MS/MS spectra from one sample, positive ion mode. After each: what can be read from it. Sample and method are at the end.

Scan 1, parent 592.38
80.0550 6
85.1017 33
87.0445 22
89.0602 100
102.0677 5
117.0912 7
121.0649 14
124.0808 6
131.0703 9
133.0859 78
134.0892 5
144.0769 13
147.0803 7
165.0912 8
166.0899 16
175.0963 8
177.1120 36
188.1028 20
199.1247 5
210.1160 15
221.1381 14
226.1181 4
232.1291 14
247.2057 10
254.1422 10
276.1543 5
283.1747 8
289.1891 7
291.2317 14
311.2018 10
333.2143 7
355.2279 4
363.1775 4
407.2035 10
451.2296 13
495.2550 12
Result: Low-mass fragments fit 144.0769 C5H10N3O2+, 133.0859 C6H13O3+, 131.0703 C6H11O3+, 121.0649 C8H9O+, 117.0912 C6H13O2+, 89.0602 C4H9O2+, 87.0445 C4H7O2+, 85.1017 C6H13+. Commonly read as 133.0859 (polyethylene glycol unit), 89.0602 (polyethylene glycol unit), though other structures fit. Retention time: 6.8 min.

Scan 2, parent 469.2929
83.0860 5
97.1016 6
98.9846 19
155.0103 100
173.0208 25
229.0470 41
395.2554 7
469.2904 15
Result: Low-mass fragments fit 97.1016 C7H13+, 83.0860 C6H11+. Retention time: 7.0 min.

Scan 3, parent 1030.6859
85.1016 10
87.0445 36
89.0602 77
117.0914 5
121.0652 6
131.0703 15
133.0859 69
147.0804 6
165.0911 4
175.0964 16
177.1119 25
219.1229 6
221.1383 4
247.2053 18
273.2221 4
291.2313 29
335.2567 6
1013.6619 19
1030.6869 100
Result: Low-mass fragments fit 133.0859 C6H13O3+, 131.0703 C6H11O3+, 121.0652 C8H9O+, 117.0914 C6H13O2+, 89.0602 C4H9O2+, 87.0445 C4H7O2+, 85.1016 C6H13+. Commonly read as 133.0859 (polyethylene glycol unit), 89.0602 (polyethylene glycol unit), though other structures fit. Retention time: 7.0 min.

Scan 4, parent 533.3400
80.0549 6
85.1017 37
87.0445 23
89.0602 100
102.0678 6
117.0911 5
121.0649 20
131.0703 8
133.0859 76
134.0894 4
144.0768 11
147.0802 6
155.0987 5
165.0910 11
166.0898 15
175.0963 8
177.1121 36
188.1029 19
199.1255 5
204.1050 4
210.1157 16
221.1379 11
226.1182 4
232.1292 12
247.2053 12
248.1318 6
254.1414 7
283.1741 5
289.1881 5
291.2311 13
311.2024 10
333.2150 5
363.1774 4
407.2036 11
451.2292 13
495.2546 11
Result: Low-mass fragments fit 144.0768 C5H10N3O2+, 133.0859 C6H13O3+, 131.0703 C6H11O3+, 121.0649 C8H9O+, 117.0911 C6H13O2+, 89.0602 C4H9O2+, 87.0445 C4H7O2+, 85.1017 C6H13+. Commonly read as 133.0859 (polyethylene glycol unit), 89.0602 (polyethylene glycol unit), though other structures fit. Retention time: 6.8 min.

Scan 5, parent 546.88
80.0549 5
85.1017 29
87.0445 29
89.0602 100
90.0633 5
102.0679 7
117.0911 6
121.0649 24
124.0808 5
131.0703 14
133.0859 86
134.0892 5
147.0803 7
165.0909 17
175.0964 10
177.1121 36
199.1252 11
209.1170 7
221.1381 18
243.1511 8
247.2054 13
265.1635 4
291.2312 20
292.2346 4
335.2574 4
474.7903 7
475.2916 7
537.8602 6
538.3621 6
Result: Low-mass fragments fit 133.0859 C6H13O3+, 131.0703 C6H11O3+, 121.0649 C8H9O+, 117.0911 C6H13O2+, 89.0602 C4H9O2+, 87.0445 C4H7O2+, 85.1017 C6H13+. Commonly read as 133.0859 (polyethylene glycol unit), 89.0602 (polyethylene glycol unit), though other structures fit. Retention time: 6.9 min.

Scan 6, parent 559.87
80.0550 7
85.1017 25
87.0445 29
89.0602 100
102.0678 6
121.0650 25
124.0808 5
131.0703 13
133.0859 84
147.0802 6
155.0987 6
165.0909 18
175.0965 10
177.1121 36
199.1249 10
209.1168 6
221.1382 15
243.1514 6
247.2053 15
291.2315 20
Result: Low-mass fragments fit 133.0859 C6H13O3+, 131.0703 C6H11O3+, 121.0650 C8H9O+, 89.0602 C4H9O2+, 87.0445 C4H7O2+, 85.1017 C6H13+. Commonly read as 133.0859 (polyethylene glycol unit), 89.0602 (polyethylene glycol unit), though other structures fit. Retention time: 6.9 min.

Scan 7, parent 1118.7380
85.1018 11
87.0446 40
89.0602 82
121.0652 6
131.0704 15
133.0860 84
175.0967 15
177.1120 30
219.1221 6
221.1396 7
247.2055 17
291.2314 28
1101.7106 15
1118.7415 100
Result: Low-mass fragments fit 133.0860 C6H13O3+, 131.0704 C6H11O3+, 121.0652 C8H9O+, 89.0602 C4H9O2+, 87.0446 C4H7O2+, 85.1018 C6H13+. Commonly read as 133.0860 (polyethylene glycol unit), 89.0602 (polyethylene glycol unit), though other structures fit. Retention time: 7.0 min.

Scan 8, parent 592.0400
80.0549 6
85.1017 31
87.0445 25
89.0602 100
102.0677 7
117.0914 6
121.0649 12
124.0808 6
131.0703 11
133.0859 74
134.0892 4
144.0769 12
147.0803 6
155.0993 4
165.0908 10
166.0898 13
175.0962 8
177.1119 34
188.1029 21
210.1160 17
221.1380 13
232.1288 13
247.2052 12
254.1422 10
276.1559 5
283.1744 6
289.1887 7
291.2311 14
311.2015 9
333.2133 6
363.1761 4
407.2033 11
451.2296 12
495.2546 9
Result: Low-mass fragments fit 144.0769 C5H10N3O2+, 133.0859 C6H13O3+, 131.0703 C6H11O3+, 121.0649 C8H9O+, 117.0914 C6H13O2+, 89.0602 C4H9O2+, 87.0445 C4H7O2+, 85.1017 C6H13+. Commonly read as 133.0859 (polyethylene glycol unit), 89.0602 (polyethylene glycol unit), though other structures fit. Retention time: 6.8 min.

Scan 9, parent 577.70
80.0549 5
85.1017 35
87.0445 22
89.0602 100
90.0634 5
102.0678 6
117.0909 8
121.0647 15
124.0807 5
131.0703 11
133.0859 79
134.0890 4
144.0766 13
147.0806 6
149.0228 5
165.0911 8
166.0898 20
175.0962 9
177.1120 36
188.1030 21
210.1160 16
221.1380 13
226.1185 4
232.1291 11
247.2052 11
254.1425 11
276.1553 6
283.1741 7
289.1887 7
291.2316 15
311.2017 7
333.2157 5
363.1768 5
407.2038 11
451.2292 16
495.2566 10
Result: Low-mass fragments fit 144.0766 C5H10N3O2+, 133.0859 C6H13O3+, 131.0703 C6H11O3+, 121.0647 C8H9O+, 117.0909 C6H13O2+, 89.0602 C4H9O2+, 87.0445 C4H7O2+, 85.1017 C6H13+. Commonly read as 133.0859 (polyethylene glycol unit), 89.0602 (polyethylene glycol unit), though other structures fit. Retention time: 6.7 min.

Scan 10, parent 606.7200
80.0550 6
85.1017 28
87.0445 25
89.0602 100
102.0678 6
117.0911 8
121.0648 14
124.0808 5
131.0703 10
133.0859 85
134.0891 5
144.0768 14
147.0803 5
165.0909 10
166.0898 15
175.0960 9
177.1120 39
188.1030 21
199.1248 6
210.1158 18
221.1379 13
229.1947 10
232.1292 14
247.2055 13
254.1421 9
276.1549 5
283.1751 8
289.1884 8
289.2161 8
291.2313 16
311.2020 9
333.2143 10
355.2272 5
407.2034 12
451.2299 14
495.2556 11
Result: Low-mass fragments fit 144.0768 C5H10N3O2+, 133.0859 C6H13O3+, 131.0703 C6H11O3+, 121.0648 C8H9O+, 117.0911 C6H13O2+, 89.0602 C4H9O2+, 87.0445 C4H7O2+, 85.1017 C6H13+. Commonly read as 133.0859 (polyethylene glycol unit), 89.0602 (polyethylene glycol unit), though other structures fit. Retention time: 6.8 min.

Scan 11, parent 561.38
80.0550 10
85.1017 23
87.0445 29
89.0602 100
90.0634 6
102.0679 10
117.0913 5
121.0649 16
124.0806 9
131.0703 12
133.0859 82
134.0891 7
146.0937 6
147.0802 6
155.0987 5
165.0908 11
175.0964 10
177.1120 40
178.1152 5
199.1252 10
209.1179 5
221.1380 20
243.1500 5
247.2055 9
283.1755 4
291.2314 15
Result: Low-mass fragments fit 133.0859 C6H13O3+, 131.0703 C6H11O3+, 121.0649 C8H9O+, 117.0913 C6H13O2+, 89.0602 C4H9O2+, 87.0445 C4H7O2+, 85.1017 C6H13+. Commonly read as 133.0859 (polyethylene glycol unit), 89.0602 (polyethylene glycol unit), though other structures fit. Retention time: 6.9 min.

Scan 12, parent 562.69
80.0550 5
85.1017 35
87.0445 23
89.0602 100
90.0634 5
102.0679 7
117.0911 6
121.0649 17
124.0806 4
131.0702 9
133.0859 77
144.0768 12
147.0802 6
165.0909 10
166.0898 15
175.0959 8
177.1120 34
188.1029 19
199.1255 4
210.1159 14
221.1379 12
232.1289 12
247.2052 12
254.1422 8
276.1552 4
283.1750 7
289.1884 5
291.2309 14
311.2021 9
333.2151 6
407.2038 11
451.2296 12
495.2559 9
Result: Low-mass fragments fit 144.0768 C5H10N3O2+, 133.0859 C6H13O3+, 131.0702 C6H11O3+, 121.0649 C8H9O+, 117.0911 C6H13O2+, 89.0602 C4H9O2+, 87.0445 C4H7O2+, 85.1017 C6H13+. Commonly read as 133.0859 (polyethylene glycol unit), 89.0602 (polyethylene glycol unit), though other structures fit. Retention time: 6.8 min.

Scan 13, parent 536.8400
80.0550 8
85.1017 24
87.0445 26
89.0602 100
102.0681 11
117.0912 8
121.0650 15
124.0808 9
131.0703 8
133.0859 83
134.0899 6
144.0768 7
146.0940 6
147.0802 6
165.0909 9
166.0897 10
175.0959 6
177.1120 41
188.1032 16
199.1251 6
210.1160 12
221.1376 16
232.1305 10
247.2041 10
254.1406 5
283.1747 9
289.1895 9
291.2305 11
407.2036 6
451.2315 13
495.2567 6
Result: Low-mass fragments fit 144.0768 C5H10N3O2+, 133.0859 C6H13O3+, 131.0703 C6H11O3+, 121.0650 C8H9O+, 117.0912 C6H13O2+, 89.0602 C4H9O2+, 87.0445 C4H7O2+, 85.1017 C6H13+. Commonly read as 133.0859 (polyethylene glycol unit), 89.0602 (polyethylene glycol unit), though other structures fit. Retention time: 6.7 min.

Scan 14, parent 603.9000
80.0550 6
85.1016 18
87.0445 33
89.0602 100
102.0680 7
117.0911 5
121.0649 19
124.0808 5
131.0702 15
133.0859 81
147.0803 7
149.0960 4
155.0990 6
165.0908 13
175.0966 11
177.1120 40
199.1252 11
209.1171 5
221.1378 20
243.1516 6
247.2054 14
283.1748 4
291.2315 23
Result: Low-mass fragments fit 133.0859 C6H13O3+, 131.0702 C6H11O3+, 121.0649 C8H9O+, 117.0911 C6H13O2+, 89.0602 C4H9O2+, 87.0445 C4H7O2+, 85.1016 C6H13+. Commonly read as 133.0859 (polyethylene glycol unit), 89.0602 (polyethylene glycol unit), though other structures fit. Retention time: 6.9 min.

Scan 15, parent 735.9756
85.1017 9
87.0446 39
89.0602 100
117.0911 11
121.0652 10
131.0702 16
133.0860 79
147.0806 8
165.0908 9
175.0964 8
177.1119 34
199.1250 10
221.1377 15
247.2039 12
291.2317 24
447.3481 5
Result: Low-mass fragments fit 133.0860 C6H13O3+, 131.0702 C6H11O3+, 121.0652 C8H9O+, 117.0911 C6H13O2+, 89.0602 C4H9O2+, 87.0446 C4H7O2+, 85.1017 C6H13+. Commonly read as 133.0860 (polyethylene glycol unit), 89.0602 (polyethylene glycol unit), though other structures fit. Retention time: 6.9 min.

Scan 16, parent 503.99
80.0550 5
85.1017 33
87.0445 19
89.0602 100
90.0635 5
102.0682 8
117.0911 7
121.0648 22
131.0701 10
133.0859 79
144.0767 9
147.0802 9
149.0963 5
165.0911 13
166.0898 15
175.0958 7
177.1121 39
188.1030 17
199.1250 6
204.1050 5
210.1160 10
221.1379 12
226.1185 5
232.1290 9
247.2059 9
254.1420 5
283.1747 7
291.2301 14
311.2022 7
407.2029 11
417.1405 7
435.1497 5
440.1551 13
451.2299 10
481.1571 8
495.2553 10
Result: Low-mass fragments fit 149.0963 C10H13O+, 144.0767 C5H10N3O2+, 133.0859 C6H13O3+, 121.0648 C8H9O+, 117.0911 C6H13O2+, 89.0602 C4H9O2+, 87.0445 C4H7O2+, 85.1017 C6H13+. Commonly read as 133.0859 (polyethylene glycol unit), 89.0602 (polyethylene glycol unit), though other structures fit. Retention time: 6.9 min.

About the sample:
Sample origin: Homo sapiens
MS platform: Q Exactive
Study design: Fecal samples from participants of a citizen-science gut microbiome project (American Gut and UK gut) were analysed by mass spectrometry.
Method: Q Exactive
Material: feces
Title: AMG SeedGrant
MassIVE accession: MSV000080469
